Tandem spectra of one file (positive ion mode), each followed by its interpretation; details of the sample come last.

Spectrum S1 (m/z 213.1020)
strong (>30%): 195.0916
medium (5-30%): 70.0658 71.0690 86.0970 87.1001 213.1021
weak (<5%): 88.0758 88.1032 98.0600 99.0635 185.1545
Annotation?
Tentative composition C13H13N2O+. The call may need more than this one scan. (p = 0.78). RT 105 s.
Candidates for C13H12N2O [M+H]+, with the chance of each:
  0.12 Cordysinin C, CC(O)c1nccc2c1[nH]c1ccccc12
  0.04 2-(9H-beta-Carbolin-1-yl)ethanol, OCCc1nccc2c1[nH]c1ccccc12
  0.84 not listed

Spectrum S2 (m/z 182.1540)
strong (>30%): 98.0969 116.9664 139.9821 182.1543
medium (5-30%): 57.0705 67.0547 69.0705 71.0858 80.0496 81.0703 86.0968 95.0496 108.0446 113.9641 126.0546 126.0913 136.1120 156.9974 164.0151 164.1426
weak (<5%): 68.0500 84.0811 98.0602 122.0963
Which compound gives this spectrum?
Composition C11H20NO+; not identified further. May be an in-source fragment. RT 177 s.

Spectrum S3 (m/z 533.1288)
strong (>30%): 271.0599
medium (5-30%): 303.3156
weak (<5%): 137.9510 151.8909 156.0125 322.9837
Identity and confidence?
Tentative composition C25H25O13+. (p = 0.83). RT 199 s.
Candidates, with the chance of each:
  0.17 O=C(O)CCC(=O)OCC1OC(Oc2cc3c(O)cc(O)cc3[o+]c2-c2ccc(O)cc2)C(O)C(O)C1O as [M]+
  0.06 O=C(O)CCC(=O)OCC1OC(Oc2cc(O)c3c(=O)c(-c4ccc(O)cc4)coc3c2)C(O)C(O)C1O as [M+H]+
  0.77 not listed

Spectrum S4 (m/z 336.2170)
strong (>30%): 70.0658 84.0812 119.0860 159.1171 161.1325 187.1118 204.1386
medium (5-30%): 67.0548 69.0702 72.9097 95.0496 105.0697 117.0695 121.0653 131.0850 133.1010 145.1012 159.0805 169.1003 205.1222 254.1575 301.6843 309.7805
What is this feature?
Ion C19H30NO4+, likely [M+H]+ of C19H29NO4; structure open. (p = 0.81). RT 223 s.

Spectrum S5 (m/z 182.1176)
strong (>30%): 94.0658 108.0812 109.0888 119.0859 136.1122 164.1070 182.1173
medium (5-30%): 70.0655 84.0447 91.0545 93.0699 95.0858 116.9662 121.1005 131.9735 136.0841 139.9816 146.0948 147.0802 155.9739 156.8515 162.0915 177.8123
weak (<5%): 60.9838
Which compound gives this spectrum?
Ion C10H16NO2+, likely [M+H]+ of C10H15NO2; structure open. (p = 0.81). RT 257 s.

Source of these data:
Listed for the study as a whole: Botrytis cinerea, Bacillus subtilis
Mass spectrometer: Q Exactive HF
Method: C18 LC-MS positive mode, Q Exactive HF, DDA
Data set: Botrytis-Bacillus - Interaction
Keywords: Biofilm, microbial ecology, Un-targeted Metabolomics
